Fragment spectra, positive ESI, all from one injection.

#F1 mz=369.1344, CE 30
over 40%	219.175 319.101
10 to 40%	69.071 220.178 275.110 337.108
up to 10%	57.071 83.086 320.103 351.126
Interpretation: Low-mass fragments fit 83.086 C6H11+. Formula candidates: C18H25O6S+, score 0.09. RT = 15.8 min

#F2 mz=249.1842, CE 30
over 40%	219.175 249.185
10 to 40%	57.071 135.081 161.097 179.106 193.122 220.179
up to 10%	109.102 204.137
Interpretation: Ion C16H25O2+, likely [M+H]+ of C16H24O2; structure open. Confidence 0.87. RT = 15.8 min.
Peak formulas, by exact mass: m/z 57.071 C4H9+ loss of C12H16O2; m/z 109.102 C8H13+ loss of C8H12O2; m/z 135.081 C9H11O+ loss of C7H14O; m/z 161.097 C11H13O+ loss of C5H12O; m/z 179.106 C11H15O2+ loss of C5H10; m/z 219.175 C15H23O+ loss of CH2O; m/z 249.185 precursor

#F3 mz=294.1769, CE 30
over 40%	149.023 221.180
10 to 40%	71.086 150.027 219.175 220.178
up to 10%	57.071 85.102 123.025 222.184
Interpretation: Ion C17H25O4+, likely [M+H]+ of C17H24O4; structure open. What was isolated is the M+1 isotope of that ion. Confidence 0.80. RT = 15.8 min

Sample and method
Species: Homo sapiens
MS platform: Agilent 6545 QTOF
This injection: extract: 80% methanol; strain: MDA-MB-231; genotype: control (empty vector); material: breast cancer cells; chromatography: Reversed phase; Agilent InfityLab Poroshell 120 SB-C18 (100 x 2.1mm, 2.7um)
Data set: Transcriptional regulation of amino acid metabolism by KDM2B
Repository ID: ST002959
